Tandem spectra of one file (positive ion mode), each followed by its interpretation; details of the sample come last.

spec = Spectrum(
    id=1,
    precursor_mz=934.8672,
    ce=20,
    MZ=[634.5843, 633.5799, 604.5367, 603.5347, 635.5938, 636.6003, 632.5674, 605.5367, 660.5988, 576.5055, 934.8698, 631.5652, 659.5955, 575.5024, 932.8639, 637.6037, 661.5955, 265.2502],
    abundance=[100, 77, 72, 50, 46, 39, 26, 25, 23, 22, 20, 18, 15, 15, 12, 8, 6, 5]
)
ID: Composition C59H114NO6+; not identified further. What was isolated is the M+2 isotope of that ion. Elutes at 613 s.

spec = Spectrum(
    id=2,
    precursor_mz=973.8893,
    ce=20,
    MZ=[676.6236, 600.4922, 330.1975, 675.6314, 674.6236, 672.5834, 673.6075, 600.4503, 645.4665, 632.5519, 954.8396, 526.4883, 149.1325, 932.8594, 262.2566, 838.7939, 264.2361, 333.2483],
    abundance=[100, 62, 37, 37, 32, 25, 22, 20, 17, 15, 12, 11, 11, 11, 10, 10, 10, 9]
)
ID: Tentative composition C61H117N2O6+. Another ion of the same compound would help confirm this. Estimated probability 0.76. Elutes at 620 s.
Peak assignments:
m/z 149.1325 C11H17+
m/z 330.1975 C24H26O+•
m/z 632.5519 C39H72N2O4+•
m/z 672.5834 C42H76N2O4+•
m/z 673.6075 C39H81N2O6+
m/z 674.6236 C44H82O4+•
m/z 675.6314 C44H83O4+
m/z 676.6236 C43H82NO4+
m/z 932.8594 C59H114NO6+ (loss of C2H3N)

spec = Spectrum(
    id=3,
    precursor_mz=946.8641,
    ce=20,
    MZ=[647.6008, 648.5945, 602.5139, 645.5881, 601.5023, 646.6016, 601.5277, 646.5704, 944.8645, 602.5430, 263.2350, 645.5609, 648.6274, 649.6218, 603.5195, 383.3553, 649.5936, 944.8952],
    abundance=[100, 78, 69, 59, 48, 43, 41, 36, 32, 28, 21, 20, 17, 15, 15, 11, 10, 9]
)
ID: Tentative composition C60H114NO6+. Class: Glycerolipids. What was isolated is the M+2 isotope of that ion. Estimated probability 0.87. Elutes at 608 s.

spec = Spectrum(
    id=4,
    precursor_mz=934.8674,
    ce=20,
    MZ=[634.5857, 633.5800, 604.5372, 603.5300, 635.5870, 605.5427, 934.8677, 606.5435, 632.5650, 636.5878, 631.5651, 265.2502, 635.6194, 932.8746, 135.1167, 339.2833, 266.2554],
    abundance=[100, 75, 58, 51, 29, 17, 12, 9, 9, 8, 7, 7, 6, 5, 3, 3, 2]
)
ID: Tentative composition C59H114NO6+. Elutes at 611 s.

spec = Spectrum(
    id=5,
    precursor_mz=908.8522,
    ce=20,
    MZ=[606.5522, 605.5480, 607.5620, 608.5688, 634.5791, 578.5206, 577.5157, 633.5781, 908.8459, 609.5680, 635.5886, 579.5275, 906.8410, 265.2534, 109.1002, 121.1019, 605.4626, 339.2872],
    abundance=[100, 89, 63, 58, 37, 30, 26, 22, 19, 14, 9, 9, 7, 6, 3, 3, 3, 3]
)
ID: Composition C57H112NO6+; not identified further. What was isolated is the M+2 isotope of that ion. Elutes at 611 s.

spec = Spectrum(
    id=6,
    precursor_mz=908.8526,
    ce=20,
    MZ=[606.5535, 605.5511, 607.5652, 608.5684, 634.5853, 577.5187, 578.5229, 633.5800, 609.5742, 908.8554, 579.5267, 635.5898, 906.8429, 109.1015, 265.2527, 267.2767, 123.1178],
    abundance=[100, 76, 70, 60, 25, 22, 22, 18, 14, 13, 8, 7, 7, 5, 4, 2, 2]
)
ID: Composition C57H112NO6+; not identified further. What was isolated is the M+2 isotope of that ion. Elutes at 609 s.

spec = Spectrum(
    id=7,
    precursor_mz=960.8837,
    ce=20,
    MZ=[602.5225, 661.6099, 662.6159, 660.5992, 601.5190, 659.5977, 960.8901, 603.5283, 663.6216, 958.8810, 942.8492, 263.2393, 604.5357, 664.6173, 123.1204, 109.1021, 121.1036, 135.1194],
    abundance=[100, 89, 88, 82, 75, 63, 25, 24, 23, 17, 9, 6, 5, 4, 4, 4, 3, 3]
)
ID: Composition C61H116NO6+; not identified further. What was isolated is the M+2 isotope of that ion. Elutes at 619 s.

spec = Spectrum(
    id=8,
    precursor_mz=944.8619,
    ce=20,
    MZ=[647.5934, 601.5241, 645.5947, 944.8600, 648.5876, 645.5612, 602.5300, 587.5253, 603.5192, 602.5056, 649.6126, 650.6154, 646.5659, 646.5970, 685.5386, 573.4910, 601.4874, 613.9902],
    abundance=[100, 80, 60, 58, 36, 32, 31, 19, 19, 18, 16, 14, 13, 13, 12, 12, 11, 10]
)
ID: Composition C60H114NO6+; not identified further. A better scan would help confirm this. Elutes at 609 s.

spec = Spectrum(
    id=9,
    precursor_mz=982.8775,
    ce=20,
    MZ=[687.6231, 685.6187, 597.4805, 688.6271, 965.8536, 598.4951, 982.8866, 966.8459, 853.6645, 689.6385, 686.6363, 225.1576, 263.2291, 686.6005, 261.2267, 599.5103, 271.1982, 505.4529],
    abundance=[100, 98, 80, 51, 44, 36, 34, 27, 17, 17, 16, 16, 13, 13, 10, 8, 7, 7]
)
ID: Composition C63H116NO6+; not identified further. A better scan would help confirm this. Elutes at 614 s.

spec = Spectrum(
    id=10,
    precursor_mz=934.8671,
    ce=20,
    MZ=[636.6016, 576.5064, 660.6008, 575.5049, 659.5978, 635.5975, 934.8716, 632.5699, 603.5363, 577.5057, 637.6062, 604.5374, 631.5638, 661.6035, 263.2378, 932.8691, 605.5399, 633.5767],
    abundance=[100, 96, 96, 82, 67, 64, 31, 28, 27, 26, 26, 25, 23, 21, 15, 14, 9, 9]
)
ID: Composition C59H114NO6+; not identified further. Class: Glycerolipids. What was isolated is the M+2 isotope of that ion. Estimated probability 0.97. Elutes at 618 s.

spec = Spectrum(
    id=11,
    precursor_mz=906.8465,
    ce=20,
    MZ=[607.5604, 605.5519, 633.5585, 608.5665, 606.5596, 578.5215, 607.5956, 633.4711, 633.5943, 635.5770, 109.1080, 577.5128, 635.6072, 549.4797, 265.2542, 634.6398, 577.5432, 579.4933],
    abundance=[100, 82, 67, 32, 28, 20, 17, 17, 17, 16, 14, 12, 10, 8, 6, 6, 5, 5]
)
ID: Composition C57H112NO6+; not identified further. A better scan would help confirm this. Elutes at 616 s.

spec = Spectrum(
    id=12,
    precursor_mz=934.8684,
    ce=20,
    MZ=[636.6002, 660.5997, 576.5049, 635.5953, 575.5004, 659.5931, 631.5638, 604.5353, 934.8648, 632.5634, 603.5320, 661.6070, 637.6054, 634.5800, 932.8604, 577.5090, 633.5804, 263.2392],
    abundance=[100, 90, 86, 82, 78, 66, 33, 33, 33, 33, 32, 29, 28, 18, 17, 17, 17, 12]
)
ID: Composition C59H114NO6+; not identified further. What was isolated is the M+2 isotope of that ion. Elutes at 617 s.

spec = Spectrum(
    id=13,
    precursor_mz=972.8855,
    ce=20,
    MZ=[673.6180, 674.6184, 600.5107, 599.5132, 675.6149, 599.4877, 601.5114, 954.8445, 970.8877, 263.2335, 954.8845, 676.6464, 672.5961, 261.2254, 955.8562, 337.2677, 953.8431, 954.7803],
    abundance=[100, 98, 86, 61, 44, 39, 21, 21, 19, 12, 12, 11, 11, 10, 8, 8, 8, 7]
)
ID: Composition C62H116NO6+; not identified further. Class: Glycerolipids. What was isolated is the M+2 isotope of that ion. Estimated probability 0.96. Elutes at 613 s.

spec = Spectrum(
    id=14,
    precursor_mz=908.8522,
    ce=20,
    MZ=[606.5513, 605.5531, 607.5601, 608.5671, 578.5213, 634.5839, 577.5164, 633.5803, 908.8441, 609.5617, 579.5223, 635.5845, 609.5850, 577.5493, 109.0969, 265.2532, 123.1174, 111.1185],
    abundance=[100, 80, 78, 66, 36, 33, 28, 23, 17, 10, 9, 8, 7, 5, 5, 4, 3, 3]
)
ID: Composition C57H112NO6+; not identified further. What was isolated is the M+2 isotope of that ion. Elutes at 611 s.

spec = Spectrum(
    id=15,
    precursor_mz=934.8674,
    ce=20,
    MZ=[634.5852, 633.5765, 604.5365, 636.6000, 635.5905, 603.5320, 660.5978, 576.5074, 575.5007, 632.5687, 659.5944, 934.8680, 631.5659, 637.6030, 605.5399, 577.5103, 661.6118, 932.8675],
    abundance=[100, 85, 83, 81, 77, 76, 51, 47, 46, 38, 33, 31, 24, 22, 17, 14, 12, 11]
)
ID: Composition C59H114NO6+; not identified further. What was isolated is the M+2 isotope of that ion. Elutes at 614 s.

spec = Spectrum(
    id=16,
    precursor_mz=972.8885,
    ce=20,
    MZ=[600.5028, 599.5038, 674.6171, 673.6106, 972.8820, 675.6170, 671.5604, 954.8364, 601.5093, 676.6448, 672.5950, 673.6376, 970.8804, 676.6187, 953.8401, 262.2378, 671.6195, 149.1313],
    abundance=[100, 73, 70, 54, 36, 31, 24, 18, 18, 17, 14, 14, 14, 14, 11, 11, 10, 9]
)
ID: Tentative composition C62H116NO6+. Class: Glycerolipids. What was isolated is the M+2 isotope of that ion. Estimated probability 0.90. Elutes at 617 s.

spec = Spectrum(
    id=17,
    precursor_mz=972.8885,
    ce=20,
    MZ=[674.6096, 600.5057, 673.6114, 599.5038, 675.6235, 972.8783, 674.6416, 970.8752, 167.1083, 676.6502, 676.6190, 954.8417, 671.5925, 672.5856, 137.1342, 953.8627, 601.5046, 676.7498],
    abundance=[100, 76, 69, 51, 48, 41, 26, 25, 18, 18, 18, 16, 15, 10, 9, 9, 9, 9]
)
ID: Tentative composition C62H116NO6+. What was isolated is the M+2 isotope of that ion. Estimated probability 0.80. Elutes at 618 s.

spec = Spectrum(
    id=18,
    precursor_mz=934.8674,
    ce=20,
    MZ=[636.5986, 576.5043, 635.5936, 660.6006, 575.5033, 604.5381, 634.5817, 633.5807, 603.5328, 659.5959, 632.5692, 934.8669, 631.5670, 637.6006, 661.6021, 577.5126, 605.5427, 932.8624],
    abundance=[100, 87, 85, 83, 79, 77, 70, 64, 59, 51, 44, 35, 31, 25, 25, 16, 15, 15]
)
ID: Composition C59H114NO6+; not identified further. What was isolated is the M+2 isotope of that ion. Elutes at 615 s.

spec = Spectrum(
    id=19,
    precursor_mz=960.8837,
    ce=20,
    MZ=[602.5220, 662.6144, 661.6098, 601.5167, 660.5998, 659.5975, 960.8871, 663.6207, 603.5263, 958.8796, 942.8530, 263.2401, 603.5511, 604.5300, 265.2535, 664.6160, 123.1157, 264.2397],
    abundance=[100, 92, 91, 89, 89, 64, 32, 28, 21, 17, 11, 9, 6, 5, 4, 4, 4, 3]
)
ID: Composition C61H116NO6+; not identified further. What was isolated is the M+2 isotope of that ion. Elutes at 618 s.

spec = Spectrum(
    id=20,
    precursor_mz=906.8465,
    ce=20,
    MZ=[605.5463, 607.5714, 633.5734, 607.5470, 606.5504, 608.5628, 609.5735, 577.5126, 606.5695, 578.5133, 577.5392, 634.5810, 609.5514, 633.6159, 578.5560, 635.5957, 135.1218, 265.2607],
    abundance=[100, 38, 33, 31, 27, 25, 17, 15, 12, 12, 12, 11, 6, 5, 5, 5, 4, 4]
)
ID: Composition C57H112NO6+; not identified further. A better scan would help confirm this. Elutes at 615 s.

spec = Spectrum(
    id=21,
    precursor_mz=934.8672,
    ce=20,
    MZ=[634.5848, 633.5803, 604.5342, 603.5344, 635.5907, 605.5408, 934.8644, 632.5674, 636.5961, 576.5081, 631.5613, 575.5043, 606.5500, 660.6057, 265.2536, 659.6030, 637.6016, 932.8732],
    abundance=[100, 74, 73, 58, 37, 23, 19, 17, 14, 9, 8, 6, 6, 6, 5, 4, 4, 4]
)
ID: Composition C59H114NO6+; not identified further. What was isolated is the M+2 isotope of that ion. Elutes at 613 s.

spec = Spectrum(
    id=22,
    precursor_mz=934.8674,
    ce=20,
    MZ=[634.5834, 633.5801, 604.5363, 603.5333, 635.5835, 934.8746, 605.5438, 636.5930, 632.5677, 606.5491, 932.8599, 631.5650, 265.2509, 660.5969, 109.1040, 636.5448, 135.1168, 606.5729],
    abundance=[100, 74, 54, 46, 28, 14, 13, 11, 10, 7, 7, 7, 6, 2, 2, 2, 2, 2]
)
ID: Composition C59H114NO6+; not identified further. What was isolated is the M+2 isotope of that ion. Elutes at 612 s.

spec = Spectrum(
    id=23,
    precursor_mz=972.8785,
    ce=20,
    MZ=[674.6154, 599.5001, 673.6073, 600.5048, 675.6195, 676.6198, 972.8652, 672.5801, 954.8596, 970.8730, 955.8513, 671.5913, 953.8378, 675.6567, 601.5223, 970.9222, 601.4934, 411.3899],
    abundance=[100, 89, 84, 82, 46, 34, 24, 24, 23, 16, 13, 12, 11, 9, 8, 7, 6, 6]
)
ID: Tentative composition C62H116NO6+. What was isolated is the M+2 isotope of that ion. Elutes at 616 s.

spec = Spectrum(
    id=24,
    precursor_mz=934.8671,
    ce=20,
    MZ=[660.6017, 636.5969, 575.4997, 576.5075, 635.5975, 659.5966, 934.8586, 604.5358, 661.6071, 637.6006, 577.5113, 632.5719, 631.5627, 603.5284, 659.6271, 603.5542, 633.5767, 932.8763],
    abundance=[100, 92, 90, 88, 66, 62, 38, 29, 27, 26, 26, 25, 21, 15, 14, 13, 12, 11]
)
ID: Composition C59H114NO6+; not identified further. What was isolated is the M+2 isotope of that ion. Elutes at 619 s.

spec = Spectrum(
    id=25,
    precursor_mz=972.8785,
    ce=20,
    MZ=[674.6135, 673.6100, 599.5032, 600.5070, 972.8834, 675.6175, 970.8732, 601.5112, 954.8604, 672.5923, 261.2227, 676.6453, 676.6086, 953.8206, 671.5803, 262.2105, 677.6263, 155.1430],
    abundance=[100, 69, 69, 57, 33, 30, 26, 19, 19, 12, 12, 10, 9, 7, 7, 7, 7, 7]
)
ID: Tentative composition C62H116NO6+. What was isolated is the M+2 isotope of that ion. Elutes at 615 s.

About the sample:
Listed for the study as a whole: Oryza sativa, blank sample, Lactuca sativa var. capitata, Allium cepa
Instrument: Waters Xevo G2 Q-Tof
Sample: organism: Glycine max; tissue: seed; biomaterial provider: NARO Genebank; bio material: MAFF:JP27603; cultivar: Masshokutou
Project: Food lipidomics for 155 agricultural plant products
